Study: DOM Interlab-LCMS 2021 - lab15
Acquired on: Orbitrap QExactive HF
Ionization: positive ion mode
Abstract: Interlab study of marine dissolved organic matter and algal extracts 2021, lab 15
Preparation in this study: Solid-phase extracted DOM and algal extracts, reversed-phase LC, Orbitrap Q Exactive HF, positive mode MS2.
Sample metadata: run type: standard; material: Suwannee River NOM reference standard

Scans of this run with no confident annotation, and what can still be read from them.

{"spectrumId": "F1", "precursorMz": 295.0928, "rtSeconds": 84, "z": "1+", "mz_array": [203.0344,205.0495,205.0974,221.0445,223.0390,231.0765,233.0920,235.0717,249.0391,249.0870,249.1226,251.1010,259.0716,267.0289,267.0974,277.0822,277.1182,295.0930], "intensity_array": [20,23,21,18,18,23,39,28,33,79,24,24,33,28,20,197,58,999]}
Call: Best ion formula, uncertain: C13H15N2O6+.
Peak formulas, by exact mass: 203.0344 = C11H7O4+ (C2H8N2O2 lost); 205.0495 = C11H9O4+ (C2H6N2O2 lost); 205.0974 = C11H13N2O2+ (C2H2O4 lost); 221.0445 = C11H9O5+ (C2H6N2O lost); 231.0765 = C12H11N2O3+ (CH2O2 + H2O lost); 235.0717 = C11H11N2O4+ (C2H4O2 lost); 259.0716 = C13H11N2O4+ (2 H2O lost); 277.0822 = C13H13N2O5+ (H2O lost); 295.0930 = C13H15N2O6+ precursor

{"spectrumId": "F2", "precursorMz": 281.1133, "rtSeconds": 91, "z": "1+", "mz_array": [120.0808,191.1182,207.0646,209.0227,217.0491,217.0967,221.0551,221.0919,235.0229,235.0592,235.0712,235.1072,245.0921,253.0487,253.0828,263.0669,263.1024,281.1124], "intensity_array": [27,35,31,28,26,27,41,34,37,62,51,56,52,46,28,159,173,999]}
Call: Mass differences fit C2H4 to 253.0828, 2 H2O to 245.0921, C2H4O2 to 221.0919. Low-mass fragments fit 120.0808 C8H10N+. Commonly read as 120.0808 (phenylalanine immonium), though other structures fit. No confident formula. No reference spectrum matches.

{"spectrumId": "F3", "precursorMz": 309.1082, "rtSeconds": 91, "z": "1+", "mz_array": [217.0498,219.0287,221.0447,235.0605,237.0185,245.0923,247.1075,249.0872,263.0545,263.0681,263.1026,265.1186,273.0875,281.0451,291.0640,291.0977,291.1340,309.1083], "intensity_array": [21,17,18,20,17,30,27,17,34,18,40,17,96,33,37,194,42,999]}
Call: C14H17N2O6+; most likely C14H16N2O6 as [M+H]+. No structure assigned.
Peak formulas, by exact mass: 217.0498 = C12H9O4+ (C2H8N2O2 lost); 221.0447 = C11H9O5+ (C3H8N2O lost); 235.0605 = C12H11O5+ (C2H6N2O lost); 245.0923 = C13H13N2O3+ (CH2O2 + H2O lost); 249.0872 = C12H13N2O4+ (C2H4O2 lost); 263.0681 = C12H11N2O5+ (C2H6O lost); 265.1186 = C13H17N2O4+ (CO2 lost); 273.0875 = C14H13N2O4+ (2 H2O lost); 291.0977 = C14H15N2O5+ (H2O lost); 309.1083 = C14H17N2O6+ precursor
